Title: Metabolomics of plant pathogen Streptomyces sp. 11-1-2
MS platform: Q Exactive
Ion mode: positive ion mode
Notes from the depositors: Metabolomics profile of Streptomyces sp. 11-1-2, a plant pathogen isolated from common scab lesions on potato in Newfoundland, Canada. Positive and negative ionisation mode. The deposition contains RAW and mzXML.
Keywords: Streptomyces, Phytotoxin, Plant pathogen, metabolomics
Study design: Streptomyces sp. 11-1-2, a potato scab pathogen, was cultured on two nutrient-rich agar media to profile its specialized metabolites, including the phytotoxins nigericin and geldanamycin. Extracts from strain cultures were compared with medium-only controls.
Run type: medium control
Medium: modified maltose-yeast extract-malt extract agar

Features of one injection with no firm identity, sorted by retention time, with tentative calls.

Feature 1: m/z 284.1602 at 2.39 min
strong [>25%]	70.0658 [C4H8N+] 141.1022 [C7H13N2O+] 169.0971 [C8H13N2O2+] 116.0708 [C5H10NO2+]
medium [5-25%]	213.1232 [C10H17N2O3+] 284.1601 [C13H22N3O4+ precursor] 187.1076 [C8H15N2O3+] 238.1066
weak [<5%]	152.0567 165.0544 [C9H9O3+] 123.0442 86.0606
Assignment: Likely Ala-Pro-Pro, CC(N)C(=O)N1CCCC1C(=O)N1CCCC1C(=O)O or a close isomer (C13H21N3O4, [M+H]+).
Possible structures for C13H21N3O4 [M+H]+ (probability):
  Ala-Pro-Pro, CC(N)C(=O)N1CCCC1C(=O)N1CCCC1C(=O)O (76%)
  other (24%)

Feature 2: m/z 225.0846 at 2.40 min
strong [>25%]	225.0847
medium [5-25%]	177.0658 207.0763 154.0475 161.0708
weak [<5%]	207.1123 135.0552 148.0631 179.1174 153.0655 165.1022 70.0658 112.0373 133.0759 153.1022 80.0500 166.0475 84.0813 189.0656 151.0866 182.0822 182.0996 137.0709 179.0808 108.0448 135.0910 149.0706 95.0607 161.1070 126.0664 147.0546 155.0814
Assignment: Ion formula probably C8H14N2NaO4+. The call may need more than this one scan.

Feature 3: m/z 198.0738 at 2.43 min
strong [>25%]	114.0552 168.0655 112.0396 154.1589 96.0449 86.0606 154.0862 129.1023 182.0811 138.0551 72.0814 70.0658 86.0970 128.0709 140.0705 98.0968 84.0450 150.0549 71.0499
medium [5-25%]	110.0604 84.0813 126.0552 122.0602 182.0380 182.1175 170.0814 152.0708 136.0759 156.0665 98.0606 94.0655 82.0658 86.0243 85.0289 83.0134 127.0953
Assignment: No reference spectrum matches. No confident formula. By mass alone: 128.0709 C6H10NO2+, 126.0552 C6H8NO2+, 114.0552 C5H8NO2+, 98.0968 C6H12N+, 98.0606 C5H8NO+, 86.0970 C5H12N+, 86.0606 C4H8NO+, 86.0243 C3H4NO2+, 85.0289 C4H5O2+, 84.0813 C5H10N+, 84.0450 C4H6NO+. Commonly read as 86.0970 (leucine or isoleucine immonium), 84.0813 (lysine or pipecolate immonium), 84.0450 (glutamate or glutamine fragment), though other structures fit.

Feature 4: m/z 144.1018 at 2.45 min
strong [>25%]	115.0504 144.1017 [C7H14NO2+ precursor] 70.0658 [C4H8N+] 114.0916 [C6H12NO+] 71.0497 [C4H7O+]
medium [5-25%]	102.0553 [C4H8NO2+] 84.0449 [C4H6NO+] 74.0606 [C3H8NO+] 85.0401 85.0289 [C4H5O2+] 126.0550 98.0604 [C5H8NO+] 88.0761 [C4H10NO+] 127.0505 87.0445 98.0968 [C6H12N+] 126.0914 [C7H12NO+]
weak [<5%]	126.0268 116.0707 98.0794 88.0397
Assignment: Ion formula C7H14NO2+; adduct and structure open.

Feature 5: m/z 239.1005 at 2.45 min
strong [>25%]	181.0971 [C9H13N2O2+] 181.0667 222.0949 163.0865 [C9H11N2O+] 148.0370 [C6H7NNaO2+] 121.0654 [C8H9O+] 180.0634 [C7H11NNaO3+] 108.0448 [C6H6NO+]
medium [5-25%]	196.0603 193.0932 162.0548 [C9H8NO2+] 121.0765 [C7H9N2+] 84.0813 [C5H10N+] 194.1292 70.0658 [C4H8N+] 110.0602 [C6H8NO+] 97.0764 [C5H9N2+] 81.0342 [C5H5O+] 223.1189 178.0499 151.0866 [C8H11N2O+] 152.0705 [C8H10NO2+] 194.1024 192.0858 135.0916 [C8H11N2+] 124.0759 [C7H10NO+] 138.0557 [C7H8NO2+] 194.0817 222.1255 83.0109 [C2H4NaO2+] 125.0716 [C6H9N2O+] 136.0765 [C8H10NO+] 139.0872 [C7H11N2O+] 107.0610 [C6H7N2+] 148.0871 197.0907 [C7H14N2NaO3+]
Assignment: Ion formula probably C9H16N2NaO4+. This ion alone may not settle the call.

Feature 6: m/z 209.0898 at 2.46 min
strong [>25%]	209.0900 [C8H14N2NaO3+ precursor] 150.0527 [C6H9NNaO2+]
medium [5-25%]	163.0865 149.1073
weak [<5%]	191.0810 191.1175 110.0716 178.1100 179.1179 163.1230
Assignment: C8H14N2NaO3+; most likely C8H14N2O3 as [M+Na]+. No structure assigned.
Possible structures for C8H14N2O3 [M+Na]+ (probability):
  1-(3-amino-3-oxopropyl)pyrrolidine-2-carboxylic acid, NC(=O)CCN1CCCC1C(=O)O (45%)
  4-[(4-amino-4-oxobutan-2-yl)amino]but-2-enoic acid, CC(CC(N)=O)NCC=CC(=O)O (5%)
  other (50%)

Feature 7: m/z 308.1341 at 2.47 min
strong [>25%]	138.0549 [C7H8NO2+]
medium [5-25%]	144.0655 [C6H10NO3+] 168.0654 [C8H10NO3+] 186.0760 [C8H12NO4+] 126.0551 [C6H8NO2+] 276.1075 [C11H18NO7+] 96.0448 [C5H6NO+] 98.0604 [C5H8NO+] 84.0449 [C4H6NO+]
weak [<5%]	109.0287
Assignment: Tentatively COC1OC(CO)C(O)C(OC(C)C(=O)O)C1NC(C)=O or a related isomer (C12H21NO8, [M+H]+). Class: Organooxygen compounds.
Possible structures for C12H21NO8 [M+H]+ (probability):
  COC1OC(CO)C(O)C(OC(C)C(=O)O)C1NC(C)=O (44%)
  other (56%)

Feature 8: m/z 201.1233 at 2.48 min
strong [>25%]	114.0552 [C5H8NO2+] 72.0450 [C3H6NO+]
medium [5-25%]	86.0969 [C5H12N+] 126.0551 [C6H8NO2+] 186.1019 90.0554 [C3H8NO2+] 72.0814 [C4H10N+] 144.0655 [C6H10NO3+] 161.0920 [C6H13N2O3+] 142.0862 [C7H12NO2+] 185.0922 [C8H13N2O3+] 84.0449 [C4H6NO+]
weak [<5%]	73.0847
Assignment: Ion formula probably C9H17N2O3+.

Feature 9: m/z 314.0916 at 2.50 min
strong [>25%]	136.0618 [C5H6N5+] 97.0289 [C5H5O2+] 137.0663 98.0322
medium [5-25%]	297.0831 70.0658 [C4H8N+] 164.0566 [C6H6N5O+] 165.0609
weak [<5%]	144.0197 143.0161 179.0763 179.0370
Assignment: Likely 5'-Deoxy-5'-(methylsulfinyl)adenosine, C[S+]([O-])CC1OC(n2cnc3c(N)ncnc32)C(O)C1O or a close isomer (C11H15N5O4S, [M+H]+). Class: 5'-deoxyribonucleosides.
Possible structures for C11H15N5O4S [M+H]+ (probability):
  5'-Deoxy-5'-(methylsulfinyl)adenosine, C[S+]([O-])CC1OC(n2cnc3c(N)ncnc32)C(O)C1O (36%)
  other (64%)

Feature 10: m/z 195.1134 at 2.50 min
strong [>25%]	179.1177 70.0658 [C4H8N+] 151.1230 [C9H15N2+] 126.0663 179.0806 137.1073 [C8H13N2+] 72.0815 [C4H10N+] 153.0658 [C7H9N2O2+]
medium [5-25%]	125.0823 109.0764 [C6H9N2+] 98.0605 [C5H8NO+] 133.0760 [C8H9N2+] 135.0916 [C8H11N2+] 150.0246 169.1335 123.0918 [C7H11N2+] 137.0710 [C7H9N2O+] 151.0860 [C8H11N2O+] 141.1023 [C7H13N2O+] 166.1100 [C9H14N2O+•] 84.0449 [C4H6NO+] 82.0658 [C5H8N+] 155.0807 [C7H11N2O2+] 125.0712 [C6H9N2O+] 169.0973 [C8H13N2O2+] 123.0555 [C6H7N2O+] 152.0704 [C8H10NO2+] 124.1125 [C8H14N+] 98.0968 [C6H12N+] 138.0556 [C7H8NO2+] 163.0863 [C9H11N2O+] 167.1178 [C9H15N2O+] 120.0810 [C8H10N+] 150.1153 94.0658 [C6H8N+] 98.0714
Assignment: Ion formula probably C10H15N2O2+. This scan alone may not settle the call.

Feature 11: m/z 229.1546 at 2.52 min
strong [>25%]	229.1545 [C11H21N2O3+ precursor]
medium [5-25%]	142.0863 [C7H12NO2+] 70.0658 [C4H8N+] 151.1229 [C9H15N2+] 211.1439 [C11H19N2O2+] 193.1335 [C11H17N2O+]
weak [<5%]	137.1073 [C8H13N2+] 181.1334 [C10H17N2O+] 165.1386 [C10H17N2+] 124.0758 [C7H10NO+] 128.0707 [C6H10NO2+] 114.0552 [C5H8NO2+] 170.0809 [C8H12NO3+] 212.1034 84.0813 [C5H10N+] 144.0655 [C6H10NO3+] 86.0969 [C5H12N+] 211.1082 98.0605 [C5H8NO+] 126.0662 122.0839 193.0970 151.0866 [C8H11N2O+] 123.0555 [C6H7N2O+] 165.1022 [C9H13N2O+] 82.0658 [C5H8N+] 169.0604 167.1176 72.0813 116.0709 100.0761 123.0916 97.0765 181.0976 80.0503 183.1112
Assignment: C11H21N2O3+; most likely C11H20N2O3 as [M+H]+. No structure assigned.

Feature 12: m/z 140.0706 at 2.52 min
strong [>25%]	96.0448 [C5H6NO+] 124.0395 [C6H6NO2+] 112.0396 [C5H6NO2+]
medium [5-25%]	71.0498 [C4H7O+] 124.0759 100.0761 96.0812 [C6H10N+] 74.0606 [C3H8NO+] 131.9744 72.0450 [C3H6NO+] 113.9639 70.0658 [C4H8N+] 86.0606 [C4H8NO+] 84.0450 [C4H6NO+] 82.0657 [C5H8N+] 106.0291 [C6H4NO+]
weak [<5%]	83.0497 [C5H7O+] 72.9378 90.9482 82.0294 114.0552 78.0344 100.0398
Assignment: Ion formula probably C7H10NO2+.

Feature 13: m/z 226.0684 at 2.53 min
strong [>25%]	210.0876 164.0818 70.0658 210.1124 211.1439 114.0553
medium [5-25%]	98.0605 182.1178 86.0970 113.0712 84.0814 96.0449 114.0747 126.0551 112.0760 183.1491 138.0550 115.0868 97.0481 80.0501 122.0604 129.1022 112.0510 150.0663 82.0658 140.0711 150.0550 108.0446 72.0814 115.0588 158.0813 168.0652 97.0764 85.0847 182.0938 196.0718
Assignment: Ion formula C8H13NNaO5+; adduct and structure open. This ion alone may not settle the call.

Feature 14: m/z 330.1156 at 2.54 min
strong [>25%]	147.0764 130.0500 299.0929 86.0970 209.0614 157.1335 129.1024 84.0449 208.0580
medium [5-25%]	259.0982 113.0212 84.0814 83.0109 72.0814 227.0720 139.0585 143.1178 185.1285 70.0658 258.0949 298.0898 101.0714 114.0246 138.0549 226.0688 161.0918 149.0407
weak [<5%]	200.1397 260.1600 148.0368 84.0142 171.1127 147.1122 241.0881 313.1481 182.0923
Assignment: Ion formula C12H21NNaO8+; adduct and structure open. This ion alone may not settle the call.

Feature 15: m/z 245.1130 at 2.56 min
strong [>25%]	114.0552 [C5H8NO2+] 116.0597 70.0658 [C4H8N+] 115.0587 219.1239 72.0815 [C4H10N+]
medium [5-25%]	201.1317 229.1083 96.0448 [C5H6NO+] 86.0970 [C5H12N+] 90.0555 [C3H8NO2+] 98.0604 [C5H8NO+] 158.0704 174.1035 144.1019 [C7H14NO2+] 110.0605 [C6H8NO+] 229.1274 139.0864 [C7H11N2O+] 110.0715 98.0968 [C6H12N+] 148.0602 [C5H10NO4+] 113.0713 [C5H9N2O+] 202.0971 82.0531 199.0969 81.0452 [C4H5N2+] 144.0659 [C6H10NO3+] 156.0657 [C7H10NO3+] 200.1062 84.0449 [C4H6NO+] 183.1216 92.0597 175.0966 [C8H15O4+]
weak [<5%]	122.0713 73.0292 [C3H5O2+] 86.0606 [C4H8NO+]
Assignment: Ion formula probably C10H17N2O5+.
